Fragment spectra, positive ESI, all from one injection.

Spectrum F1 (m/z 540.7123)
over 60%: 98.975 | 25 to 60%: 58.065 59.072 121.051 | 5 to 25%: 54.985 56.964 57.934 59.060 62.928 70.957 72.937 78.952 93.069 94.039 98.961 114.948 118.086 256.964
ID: Reads as inorganic or metal-containing ion. (p = 0.65). Retention 22.9 min.

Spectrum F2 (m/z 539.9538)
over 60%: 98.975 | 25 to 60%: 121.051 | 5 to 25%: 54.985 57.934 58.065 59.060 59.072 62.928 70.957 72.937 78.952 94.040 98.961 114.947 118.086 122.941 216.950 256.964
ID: Reads as inorganic or metal-containing ion. (p = 0.80). Retention 22.9 min.

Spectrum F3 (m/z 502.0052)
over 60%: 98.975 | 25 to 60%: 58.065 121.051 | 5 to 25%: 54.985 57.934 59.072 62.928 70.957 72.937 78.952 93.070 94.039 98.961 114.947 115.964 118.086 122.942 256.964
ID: Reads as inorganic or metal-containing ion. (p = 0.80). Retention 22.8 min.

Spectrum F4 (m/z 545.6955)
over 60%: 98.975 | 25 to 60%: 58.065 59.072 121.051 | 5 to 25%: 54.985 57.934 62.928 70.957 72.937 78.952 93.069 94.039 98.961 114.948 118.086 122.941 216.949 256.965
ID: Reads as inorganic or metal-containing ion. (p = 0.65). Retention 22.9 min.

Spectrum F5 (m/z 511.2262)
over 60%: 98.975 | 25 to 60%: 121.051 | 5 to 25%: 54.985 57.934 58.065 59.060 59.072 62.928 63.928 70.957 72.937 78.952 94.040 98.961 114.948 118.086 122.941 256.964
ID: Low-mass fragments fit 118.086 C5H12NO2+, 94.040 C4H4N3+, 59.060 C2H7N2+, 58.065 C3H8N+. No formula scored well. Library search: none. Retention 22.8 min.

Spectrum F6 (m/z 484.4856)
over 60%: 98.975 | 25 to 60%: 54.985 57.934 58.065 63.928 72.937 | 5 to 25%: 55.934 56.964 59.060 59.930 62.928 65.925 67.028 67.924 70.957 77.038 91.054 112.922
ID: Low-mass fragments fit 91.054 C7H7+, 77.038 C6H5+, 59.060 C2H7N2+, 58.065 C3H8N+. No formula scored well. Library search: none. Retention 22.8 min.

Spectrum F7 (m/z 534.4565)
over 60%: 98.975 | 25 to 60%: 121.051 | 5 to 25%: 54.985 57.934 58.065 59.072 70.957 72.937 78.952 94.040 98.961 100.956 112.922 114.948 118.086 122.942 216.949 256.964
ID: Low-mass fragments fit 118.086 C5H12NO2+, 58.065 C3H8N+. No formula scored well. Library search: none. Retention 22.8 min.

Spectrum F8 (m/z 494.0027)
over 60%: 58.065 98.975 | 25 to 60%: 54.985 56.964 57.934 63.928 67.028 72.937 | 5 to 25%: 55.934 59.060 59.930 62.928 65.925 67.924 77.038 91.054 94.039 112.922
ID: Low-mass fragments fit 91.054 C7H7+, 59.060 C2H7N2+. No formula scored well. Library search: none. Retention 22.9 min.

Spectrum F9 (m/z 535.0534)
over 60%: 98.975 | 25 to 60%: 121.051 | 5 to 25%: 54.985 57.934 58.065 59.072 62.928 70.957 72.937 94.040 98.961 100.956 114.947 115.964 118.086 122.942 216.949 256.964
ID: Reads as inorganic or metal-containing ion. (p = 0.65). Retention 22.8 min.

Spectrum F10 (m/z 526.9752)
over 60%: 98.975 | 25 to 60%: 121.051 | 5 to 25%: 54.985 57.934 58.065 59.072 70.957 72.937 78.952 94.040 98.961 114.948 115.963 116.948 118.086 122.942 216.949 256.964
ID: Reads as inorganic or metal-containing ion. (p = 0.65). Retention 22.8 min.

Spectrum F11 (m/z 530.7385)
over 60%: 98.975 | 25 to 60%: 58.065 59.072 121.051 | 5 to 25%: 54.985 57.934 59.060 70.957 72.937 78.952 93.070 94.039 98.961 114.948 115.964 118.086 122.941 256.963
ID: Reads as inorganic or metal-containing ion. (p = 0.65). Retention 22.9 min.

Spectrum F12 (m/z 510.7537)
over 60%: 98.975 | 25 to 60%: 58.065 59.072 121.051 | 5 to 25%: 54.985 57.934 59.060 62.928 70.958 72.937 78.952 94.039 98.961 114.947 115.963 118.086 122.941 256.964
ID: Reads as inorganic or metal-containing ion. (p = 0.65). Retention 22.9 min.

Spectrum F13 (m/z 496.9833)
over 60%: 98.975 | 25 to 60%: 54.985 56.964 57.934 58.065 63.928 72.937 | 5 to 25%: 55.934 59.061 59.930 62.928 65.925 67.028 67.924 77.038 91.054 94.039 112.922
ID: Reads as inorganic or metal-containing ion. (p = 0.65). Retention 22.8 min.

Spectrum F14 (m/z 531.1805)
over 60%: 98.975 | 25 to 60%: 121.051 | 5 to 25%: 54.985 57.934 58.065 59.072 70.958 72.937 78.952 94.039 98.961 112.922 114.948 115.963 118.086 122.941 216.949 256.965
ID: Low-mass fragments fit 118.086 C5H12NO2+, 58.065 C3H8N+. No formula scored well. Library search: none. Retention 22.7 min.

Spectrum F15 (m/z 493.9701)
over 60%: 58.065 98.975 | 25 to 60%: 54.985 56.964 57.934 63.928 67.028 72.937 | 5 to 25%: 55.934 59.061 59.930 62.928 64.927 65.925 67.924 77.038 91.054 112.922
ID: Reads as inorganic or metal-containing ion. (p = 0.80). Retention 22.9 min.

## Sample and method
Organism listed for the study: Water
Study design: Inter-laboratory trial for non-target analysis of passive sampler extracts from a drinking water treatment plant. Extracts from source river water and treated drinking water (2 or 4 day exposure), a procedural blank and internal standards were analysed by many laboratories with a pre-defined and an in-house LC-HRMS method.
Material: river water passive sampler extract
Method: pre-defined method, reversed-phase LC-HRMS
